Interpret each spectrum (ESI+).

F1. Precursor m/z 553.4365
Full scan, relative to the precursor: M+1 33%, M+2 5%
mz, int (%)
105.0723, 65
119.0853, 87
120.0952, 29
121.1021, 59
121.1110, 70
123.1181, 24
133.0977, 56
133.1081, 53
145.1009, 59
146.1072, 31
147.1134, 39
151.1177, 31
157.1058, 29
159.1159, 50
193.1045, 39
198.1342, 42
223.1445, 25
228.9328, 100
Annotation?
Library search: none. No formula scored well. Fragments with one fitting formula: 123.1181 C9H15+. Retention time: 5.7 min. Energy setting: 20.

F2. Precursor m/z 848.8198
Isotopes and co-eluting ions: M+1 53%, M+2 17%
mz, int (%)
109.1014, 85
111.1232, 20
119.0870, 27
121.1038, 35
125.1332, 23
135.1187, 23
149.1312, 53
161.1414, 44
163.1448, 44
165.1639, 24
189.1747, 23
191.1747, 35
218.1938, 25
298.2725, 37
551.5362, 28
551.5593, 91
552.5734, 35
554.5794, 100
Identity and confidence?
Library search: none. No formula scored well. Fragments with one fitting formula: 161.1414 C6H17N4O+, 125.1332 C9H17+. Retention time: 10.2 min. Energy setting: 20.

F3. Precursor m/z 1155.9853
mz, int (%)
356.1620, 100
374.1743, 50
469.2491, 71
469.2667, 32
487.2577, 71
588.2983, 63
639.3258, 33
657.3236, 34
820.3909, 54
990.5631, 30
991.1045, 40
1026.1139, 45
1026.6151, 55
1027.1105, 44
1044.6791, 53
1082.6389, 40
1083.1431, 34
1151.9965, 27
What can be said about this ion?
Reads as multiply charged ion. This ion alone may not settle the call. The spectrum may be mixed. Retention time: 2.4 min. Energy setting: 20.

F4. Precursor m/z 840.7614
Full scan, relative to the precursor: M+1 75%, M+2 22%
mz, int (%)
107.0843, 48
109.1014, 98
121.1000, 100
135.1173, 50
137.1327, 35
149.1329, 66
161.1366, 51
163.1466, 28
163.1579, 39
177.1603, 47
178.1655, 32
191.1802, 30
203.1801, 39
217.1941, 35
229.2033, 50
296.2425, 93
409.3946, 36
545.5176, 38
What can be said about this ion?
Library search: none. No formula scored well. Fragments with one fitting formula: 149.1329 C11H17+, 135.1173 C10H15+. Retention time: 8.8 min. Energy setting: 20.

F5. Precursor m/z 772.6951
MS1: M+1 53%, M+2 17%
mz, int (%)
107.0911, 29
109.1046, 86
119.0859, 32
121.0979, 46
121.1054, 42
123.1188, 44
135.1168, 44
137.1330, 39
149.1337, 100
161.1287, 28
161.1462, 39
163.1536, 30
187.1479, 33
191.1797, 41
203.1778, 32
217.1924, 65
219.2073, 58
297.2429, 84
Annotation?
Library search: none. No formula scored well. Fragments with one fitting formula: 163.1536 C6H19N4O+, 149.1337 C11H17+, 137.1330 C10H17+. Retention time: 8.2 min. Energy setting: 20.

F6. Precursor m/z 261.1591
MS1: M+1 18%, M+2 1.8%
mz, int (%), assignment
115.0546, 11, C9H7+
118.0729, 9, 
142.0683, 11, 
143.0617, 4, C9H7N2+
143.0711, 24, 
144.0447, 22, C9H6NO+
145.0500, 18, 
160.0755, 100, C10H10NO+
161.0786, 17, 
170.0572, 7, 
170.0651, 6, 
202.0858, 17, C12H12NO2+ (C3H9N lost)
Annotation?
Tentatively COC(=O)C(Cc1c[nH]c2ccccc12)[N+](C)(C)C (C15H21N2O2, [M]+). Retention time: 0.3 min. Energy setting: 20.
Chance of each structure for C15H21N2O2 [M]+: 0.53 COC(=O)C(Cc1c[nH]c2ccccc12)[N+](C)(C)C; 0.47 not listed

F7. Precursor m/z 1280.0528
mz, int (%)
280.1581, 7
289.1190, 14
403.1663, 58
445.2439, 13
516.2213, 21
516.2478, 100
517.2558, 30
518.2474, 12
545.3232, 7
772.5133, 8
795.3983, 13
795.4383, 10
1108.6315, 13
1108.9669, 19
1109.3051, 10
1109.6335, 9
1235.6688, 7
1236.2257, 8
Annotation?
Reads as multiply charged ion. This ion alone may not settle the call. The spectrum may be mixed. Retention time: 2.1 min. Energy setting: 20.

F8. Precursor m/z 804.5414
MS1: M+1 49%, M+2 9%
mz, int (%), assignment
184.0735, 100, C5H15NO4P+
804.5411, 63, C42H79NO11P+ (precursor)
What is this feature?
Tentative composition C42H79NO11P+. This scan alone may not settle the call. Retention time: 2.8 min. Energy setting: 20.

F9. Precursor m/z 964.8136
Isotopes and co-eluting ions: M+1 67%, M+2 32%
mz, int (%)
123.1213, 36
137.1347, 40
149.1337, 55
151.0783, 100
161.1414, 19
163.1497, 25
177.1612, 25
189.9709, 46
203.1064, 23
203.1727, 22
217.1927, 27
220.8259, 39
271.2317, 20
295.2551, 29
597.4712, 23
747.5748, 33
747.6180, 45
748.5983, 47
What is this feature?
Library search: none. No formula scored well. Fragments with one fitting formula: 163.1497 C12H19+, 161.1414 C6H17N4O+, 149.1337 C11H17+. Retention time: 8.8 min. Energy setting: 20.

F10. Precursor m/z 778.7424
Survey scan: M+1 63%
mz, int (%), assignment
109.1020, 43, C8H13+
111.1180, 18, C8H15+
121.0840, 13, 
121.1035, 51, 
122.1000, 13, 
123.1173, 13, C9H15+
135.1192, 21, 
149.1331, 73, C11H17+
161.1376, 13, 
163.1455, 23, 
203.1847, 36, 
217.1962, 34, C16H25+
231.2161, 14, 
296.2591, 37, C18H34NO2+
297.2685, 21, 
483.4973, 100, C35H63+
484.4895, 18, C34H62N+
484.5088, 16, C31H66NO2+
Identity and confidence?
Tentative composition C53H96NO2+. This scan alone may not settle the call. Retention time: 9.1 min. Energy setting: 20.

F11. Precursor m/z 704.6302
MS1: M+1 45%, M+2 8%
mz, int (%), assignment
109.1031, 35, 
121.1041, 38, 
123.1183, 25, C9H15+
133.1041, 16, 
135.1150, 12, 
147.1169, 26, C11H15+
149.1329, 100, C11H17+
152.1396, 13, 
159.1109, 16, 
161.1306, 25, 
162.1362, 24, 
163.1483, 14, C12H19+
175.1463, 14, C13H19+
189.1749, 17, 
191.1796, 14, C14H23+
271.2501, 19, 
296.2542, 29, 
409.3854, 31, C30H49+
What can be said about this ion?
[M+NH4]+ of C48H78O2; a weak lead is SE 28:1/20:4, CCCCCC=CCC=CCC=CCC=CCCCC(=O)OC1CCC2(C)C(=CCC3C2CCC2(C)C(C(C)CCC(C)C(C)C)CCC32)C1 or something close to it. This scan alone may not settle the call. Retention time: 7.5 min. Energy setting: 20.

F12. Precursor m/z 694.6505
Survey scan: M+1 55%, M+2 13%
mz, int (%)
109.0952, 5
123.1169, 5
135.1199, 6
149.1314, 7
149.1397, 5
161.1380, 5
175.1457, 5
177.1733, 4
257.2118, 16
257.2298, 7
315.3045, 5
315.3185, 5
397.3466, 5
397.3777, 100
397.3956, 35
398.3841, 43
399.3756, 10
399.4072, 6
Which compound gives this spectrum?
Composition C47H84NO2+; not identified further. Much of the strong signal is not assigned to this ion. Retention time: 9.4 min. Energy setting: 20.

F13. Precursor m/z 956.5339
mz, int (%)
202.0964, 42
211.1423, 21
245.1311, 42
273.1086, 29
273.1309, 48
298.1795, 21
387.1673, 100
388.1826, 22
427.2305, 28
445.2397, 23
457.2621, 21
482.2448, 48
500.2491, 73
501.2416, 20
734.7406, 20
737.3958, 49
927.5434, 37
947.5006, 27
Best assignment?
Reads as multiply charged ion. This ion alone may not settle the call. The spectrum may be mixed. Retention time: 2.2 min. Energy setting: 20.

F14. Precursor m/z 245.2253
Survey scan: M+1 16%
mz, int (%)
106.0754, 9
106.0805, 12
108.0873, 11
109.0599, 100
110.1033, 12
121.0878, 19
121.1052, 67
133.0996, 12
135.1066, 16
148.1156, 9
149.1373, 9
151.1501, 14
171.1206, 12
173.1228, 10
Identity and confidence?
Tentative composition C18H29+. May be an in-source fragment. Much of the strong signal is not assigned to this ion. Retention time: 2.3 min. Energy setting: 20.

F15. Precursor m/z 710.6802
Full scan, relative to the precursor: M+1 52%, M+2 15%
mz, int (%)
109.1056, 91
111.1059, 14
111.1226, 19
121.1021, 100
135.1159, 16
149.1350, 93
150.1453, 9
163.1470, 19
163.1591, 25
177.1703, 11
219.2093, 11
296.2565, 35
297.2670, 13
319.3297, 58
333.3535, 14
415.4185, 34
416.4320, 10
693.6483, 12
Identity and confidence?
Tentative composition C48H88NO2+. Much of the strong signal is not assigned to this ion. Retention time: 8.4 min. Energy setting: 20.

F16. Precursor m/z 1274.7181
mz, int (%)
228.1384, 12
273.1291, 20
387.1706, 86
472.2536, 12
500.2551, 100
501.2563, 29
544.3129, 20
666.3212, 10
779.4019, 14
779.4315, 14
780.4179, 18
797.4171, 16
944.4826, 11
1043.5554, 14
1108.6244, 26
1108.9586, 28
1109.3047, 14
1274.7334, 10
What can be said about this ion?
Reads as multiply charged ion. This ion alone may not settle the call. The spectrum may be mixed. Retention time: 2.2 min. Energy setting: 20.

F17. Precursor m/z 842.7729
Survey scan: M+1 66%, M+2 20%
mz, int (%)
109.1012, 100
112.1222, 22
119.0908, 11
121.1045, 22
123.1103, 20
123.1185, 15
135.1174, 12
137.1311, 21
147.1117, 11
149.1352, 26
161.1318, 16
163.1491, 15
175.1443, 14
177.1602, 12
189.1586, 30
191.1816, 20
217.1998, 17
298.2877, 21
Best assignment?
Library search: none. No formula scored well. Fragments with one fitting formula: 163.1491 C12H19+, 135.1174 C10H15+, 123.1185 C9H15+. Retention time: 9.2 min. Energy setting: 20.

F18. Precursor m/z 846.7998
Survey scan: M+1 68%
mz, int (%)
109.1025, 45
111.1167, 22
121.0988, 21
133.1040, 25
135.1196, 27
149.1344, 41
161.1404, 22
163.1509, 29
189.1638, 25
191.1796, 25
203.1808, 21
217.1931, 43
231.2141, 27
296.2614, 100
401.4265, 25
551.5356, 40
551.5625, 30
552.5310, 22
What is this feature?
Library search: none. No formula scored well. Fragments with one fitting formula: 161.1404 C6H17N4O+, 111.1167 C8H15+, 109.1025 C8H13+. Retention time: 9.8 min. Energy setting: 20.

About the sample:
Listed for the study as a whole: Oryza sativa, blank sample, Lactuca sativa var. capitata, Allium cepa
MS platform: Waters Xevo G2 Q-Tof
Run details: organism: Arachis hypogaea; tissue: leaf, stem; growth med: soil (promix and vermiculite)
Project: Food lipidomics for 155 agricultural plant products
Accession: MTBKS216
